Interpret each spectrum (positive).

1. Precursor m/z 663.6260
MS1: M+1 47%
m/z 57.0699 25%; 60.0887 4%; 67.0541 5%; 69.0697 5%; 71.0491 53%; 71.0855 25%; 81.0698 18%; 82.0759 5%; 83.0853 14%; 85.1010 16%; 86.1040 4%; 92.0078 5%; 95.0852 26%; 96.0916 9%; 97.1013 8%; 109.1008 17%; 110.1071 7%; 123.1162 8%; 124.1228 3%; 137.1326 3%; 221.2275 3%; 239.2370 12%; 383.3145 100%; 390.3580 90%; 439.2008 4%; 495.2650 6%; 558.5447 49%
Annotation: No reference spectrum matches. No confident formula. By mass alone: 123.1162 C9H15+, 109.1008 C8H13+, 97.1013 C7H13+, 95.0852 C7H11+, 85.1010 C6H13+, 83.0853 C6H11+, 81.0698 C6H9+, 71.0855 C5H11+, 71.0491 C4H7O+, 69.0697 C5H9+, 67.0541 C5H7+, 57.0699 C4H9+. It comes off at 22.4 min. Collision energy 30.

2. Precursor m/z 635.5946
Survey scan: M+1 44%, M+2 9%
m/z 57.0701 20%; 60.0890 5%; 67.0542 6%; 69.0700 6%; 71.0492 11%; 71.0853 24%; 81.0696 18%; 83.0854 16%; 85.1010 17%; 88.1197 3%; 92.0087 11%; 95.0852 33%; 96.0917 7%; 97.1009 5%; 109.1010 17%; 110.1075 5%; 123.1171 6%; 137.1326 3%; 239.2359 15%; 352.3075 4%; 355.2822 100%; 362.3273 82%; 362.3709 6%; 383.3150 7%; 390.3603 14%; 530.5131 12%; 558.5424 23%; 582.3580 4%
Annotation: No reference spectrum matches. No confident formula. By mass alone: 109.1010 C8H13+, 97.1009 C7H13+, 95.0852 C7H11+, 85.1010 C6H13+, 83.0854 C6H11+, 81.0696 C6H9+, 71.0853 C5H11+, 71.0492 C4H7O+, 69.0700 C5H9+, 67.0542 C5H7+, 57.0701 C4H9+. It comes off at 21.9 min. Collision energy 30.

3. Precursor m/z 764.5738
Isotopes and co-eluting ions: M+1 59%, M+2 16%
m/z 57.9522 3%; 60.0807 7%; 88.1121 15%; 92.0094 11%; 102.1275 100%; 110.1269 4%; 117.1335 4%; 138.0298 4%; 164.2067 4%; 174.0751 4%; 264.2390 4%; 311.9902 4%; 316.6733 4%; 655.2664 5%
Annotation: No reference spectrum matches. No confident formula. By mass alone: 102.1275 C6H16N+, 88.1121 C5H14N+, 60.0807 C3H10N+. It comes off at 22.2 min. Collision energy 30.

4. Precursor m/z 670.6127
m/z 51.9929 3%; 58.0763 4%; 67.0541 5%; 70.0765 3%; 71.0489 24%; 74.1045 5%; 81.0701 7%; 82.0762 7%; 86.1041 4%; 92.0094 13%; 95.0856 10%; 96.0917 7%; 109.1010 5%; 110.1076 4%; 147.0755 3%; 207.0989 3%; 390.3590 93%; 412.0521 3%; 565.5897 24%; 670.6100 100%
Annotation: Ion formula probably C42H81NNaO3+. This ion alone may not settle the call. The spectrum may be mixed. It comes off at 22.4 min. Collision energy 30.

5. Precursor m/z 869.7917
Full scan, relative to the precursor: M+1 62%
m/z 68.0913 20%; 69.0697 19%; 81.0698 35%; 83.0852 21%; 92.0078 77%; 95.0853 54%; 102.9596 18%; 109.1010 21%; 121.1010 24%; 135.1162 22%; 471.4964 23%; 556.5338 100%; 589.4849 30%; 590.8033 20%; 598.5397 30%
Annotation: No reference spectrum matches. No confident formula. By mass alone: 135.1162 C10H15+, 121.1010 C9H13+, 109.1010 C8H13+, 95.0853 C7H11+, 83.0852 C6H11+, 81.0698 C6H9+, 69.0697 C5H9+. It comes off at 22.6 min. Collision energy 30.

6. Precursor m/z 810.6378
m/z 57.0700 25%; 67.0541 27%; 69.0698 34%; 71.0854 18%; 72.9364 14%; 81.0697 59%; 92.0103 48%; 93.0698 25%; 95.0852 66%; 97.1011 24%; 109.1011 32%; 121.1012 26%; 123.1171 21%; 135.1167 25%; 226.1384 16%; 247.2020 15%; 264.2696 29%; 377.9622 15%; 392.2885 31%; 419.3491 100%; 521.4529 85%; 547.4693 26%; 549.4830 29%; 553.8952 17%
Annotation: Ion formula probably C47H89NO7P+. The spectrum may be mixed. It comes off at 22.2 min. Collision energy 30.
Peaks:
  547.4693 C35H63O4+
  135.1167 C10H15+
  123.1171 C9H15+
  121.1012 C9H13+
  109.1011 C8H13+
  97.1011 C7H13+
  95.0852 C7H11+
  93.0698 C7H9+
  81.0697 C6H9+
  71.0854 C5H11+
  69.0698 C5H9+
  67.0541 C5H7+
  57.0700 C4H9+

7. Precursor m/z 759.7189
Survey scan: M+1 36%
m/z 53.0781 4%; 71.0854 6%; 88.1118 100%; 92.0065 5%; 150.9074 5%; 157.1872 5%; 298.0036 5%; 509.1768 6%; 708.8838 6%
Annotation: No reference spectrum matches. Tentative formulas, best first: C45H95N2O6+, score 0.12. By mass alone: 88.1118 C5H14N+, 71.0854 C5H11+. It comes off at 22.5 min. Collision energy 30.

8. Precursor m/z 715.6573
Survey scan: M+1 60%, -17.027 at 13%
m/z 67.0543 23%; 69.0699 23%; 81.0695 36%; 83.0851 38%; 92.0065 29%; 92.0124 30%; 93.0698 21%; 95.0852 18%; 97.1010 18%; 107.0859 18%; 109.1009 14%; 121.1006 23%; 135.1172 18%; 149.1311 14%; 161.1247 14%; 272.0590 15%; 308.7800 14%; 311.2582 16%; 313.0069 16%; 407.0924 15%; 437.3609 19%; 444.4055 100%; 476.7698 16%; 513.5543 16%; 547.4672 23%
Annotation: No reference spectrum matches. No confident formula. By mass alone: 121.1006 C9H13+, 109.1009 C8H13+, 97.1010 C7H13+, 95.0852 C7H11+, 93.0698 C7H9+, 83.0851 C6H11+, 81.0695 C6H9+, 69.0699 C5H9+, 67.0543 C5H7+. It comes off at 22.3 min. Collision energy 30.

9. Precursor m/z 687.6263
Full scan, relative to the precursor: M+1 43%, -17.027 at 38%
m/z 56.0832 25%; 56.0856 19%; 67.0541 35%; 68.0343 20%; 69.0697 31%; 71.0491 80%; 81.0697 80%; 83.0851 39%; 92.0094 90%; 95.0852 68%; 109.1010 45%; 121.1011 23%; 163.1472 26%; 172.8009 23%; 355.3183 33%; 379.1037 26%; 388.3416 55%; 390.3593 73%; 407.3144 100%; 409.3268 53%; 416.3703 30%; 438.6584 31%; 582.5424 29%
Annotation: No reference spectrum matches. No confident formula. By mass alone: 163.1472 C12H19+, 121.1011 C9H13+, 109.1010 C8H13+, 95.0852 C7H11+, 83.0851 C6H11+, 81.0697 C6H9+, 71.0491 C4H7O+, 69.0697 C5H9+, 67.0541 C5H7+. It comes off at 21.9 min. Collision energy 30.

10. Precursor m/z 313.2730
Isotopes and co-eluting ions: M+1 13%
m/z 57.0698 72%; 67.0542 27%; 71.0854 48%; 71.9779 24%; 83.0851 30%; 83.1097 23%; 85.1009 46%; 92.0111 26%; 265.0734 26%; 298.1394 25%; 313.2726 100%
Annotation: Composition C19H37O3+; not identified further. It comes off at 22.3 min. Collision energy 30.
Peaks:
  313.2726 C19H37O3+ (precursor)
  85.1009 C6H13+
  83.0851 C6H11+
  71.0854 C5H11+
  67.0542 C5H7+
  57.0698 C4H9+

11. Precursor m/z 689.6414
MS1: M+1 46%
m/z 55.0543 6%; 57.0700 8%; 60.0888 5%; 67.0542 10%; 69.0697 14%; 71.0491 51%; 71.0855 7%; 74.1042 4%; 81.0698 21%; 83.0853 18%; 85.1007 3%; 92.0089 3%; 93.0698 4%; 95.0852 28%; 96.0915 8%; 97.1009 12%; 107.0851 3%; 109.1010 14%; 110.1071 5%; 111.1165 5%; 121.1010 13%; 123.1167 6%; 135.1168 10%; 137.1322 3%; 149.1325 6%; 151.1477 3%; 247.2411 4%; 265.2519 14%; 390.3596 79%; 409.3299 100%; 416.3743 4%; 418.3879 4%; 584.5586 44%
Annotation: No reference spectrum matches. No confident formula. By mass alone: 149.1325 C11H17+, 135.1168 C10H15+, 123.1167 C9H15+, 121.1010 C9H13+, 111.1165 C8H15+, 109.1010 C8H13+, 97.1009 C7H13+, 95.0852 C7H11+, 83.0853 C6H11+, 81.0698 C6H9+, 71.0855 C5H11+, 71.0491 C4H7O+, 69.0697 C5H9+, 67.0542 C5H7+, 57.0700 C4H9+, 55.0543 C4H7+. It comes off at 22.4 min. Collision energy 30.

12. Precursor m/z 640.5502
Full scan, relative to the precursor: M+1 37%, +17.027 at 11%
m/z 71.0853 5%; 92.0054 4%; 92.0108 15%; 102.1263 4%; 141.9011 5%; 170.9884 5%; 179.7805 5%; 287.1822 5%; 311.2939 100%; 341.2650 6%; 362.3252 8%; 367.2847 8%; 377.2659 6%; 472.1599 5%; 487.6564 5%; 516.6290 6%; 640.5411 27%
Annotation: Ion formula probably C38H74NO6+. It comes off at 21.9 min. Collision energy 30.
Peaks:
  362.3252 C20H44NO4+
  311.2939 C20H39O2+
  71.0853 C5H11+

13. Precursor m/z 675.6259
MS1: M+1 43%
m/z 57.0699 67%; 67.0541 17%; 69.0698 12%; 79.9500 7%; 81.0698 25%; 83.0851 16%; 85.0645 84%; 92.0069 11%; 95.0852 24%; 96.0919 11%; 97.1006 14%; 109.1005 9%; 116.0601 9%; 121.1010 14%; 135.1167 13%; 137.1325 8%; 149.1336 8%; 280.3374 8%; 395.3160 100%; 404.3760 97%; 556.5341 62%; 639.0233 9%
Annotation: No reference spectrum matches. No confident formula. By mass alone: 137.1325 C10H17+, 135.1167 C10H15+, 121.1010 C9H13+, 109.1005 C8H13+, 97.1006 C7H13+, 95.0852 C7H11+, 85.0645 C5H9O+, 83.0851 C6H11+, 81.0698 C6H9+, 69.0698 C5H9+, 67.0541 C5H7+, 57.0699 C4H9+. It comes off at 22.0 min. Collision energy 30.

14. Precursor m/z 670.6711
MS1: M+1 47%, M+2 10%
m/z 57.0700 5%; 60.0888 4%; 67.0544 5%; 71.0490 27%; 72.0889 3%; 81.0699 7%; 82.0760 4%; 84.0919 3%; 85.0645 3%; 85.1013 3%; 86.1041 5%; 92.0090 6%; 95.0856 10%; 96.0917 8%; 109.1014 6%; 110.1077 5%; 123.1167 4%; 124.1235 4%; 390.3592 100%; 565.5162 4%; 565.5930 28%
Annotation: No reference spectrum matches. No confident formula. By mass alone: 109.1014 C8H13+, 95.0856 C7H11+, 81.0699 C6H9+, 71.0490 C4H7O+. It comes off at 22.3 min. Collision energy 30.

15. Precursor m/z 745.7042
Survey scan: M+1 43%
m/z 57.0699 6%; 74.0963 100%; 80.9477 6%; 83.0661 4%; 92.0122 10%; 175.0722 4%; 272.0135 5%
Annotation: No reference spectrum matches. No confident formula. By mass alone: 74.0963 C4H12N+, 57.0699 C4H9+. It comes off at 22.4 min. Collision energy 30.

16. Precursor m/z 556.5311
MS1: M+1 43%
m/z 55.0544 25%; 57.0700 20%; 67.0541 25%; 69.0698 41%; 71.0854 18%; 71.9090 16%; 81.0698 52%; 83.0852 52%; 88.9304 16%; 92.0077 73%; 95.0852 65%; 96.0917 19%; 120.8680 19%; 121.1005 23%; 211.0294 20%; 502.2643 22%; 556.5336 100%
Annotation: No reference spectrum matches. No confident formula. By mass alone: 121.1005 C9H13+, 95.0852 C7H11+, 83.0852 C6H11+, 81.0698 C6H9+, 71.0854 C5H11+, 69.0698 C5H9+, 67.0541 C5H7+, 57.0700 C4H9+, 55.0544 C4H7+. It comes off at 22.6 min. Collision energy 30.

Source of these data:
Organism or sample type: Mus musculus
MS platform: Thermo Q Exactive Orbitrap
Material: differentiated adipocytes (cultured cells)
Cobalamin: 500 nM
Genotype: Bckdha knockout
Time: 96 h
Dose: 100 uM
Strain: 3T3-L1
Treatment: iso-FA 16:0[D7] tracer
Dataset: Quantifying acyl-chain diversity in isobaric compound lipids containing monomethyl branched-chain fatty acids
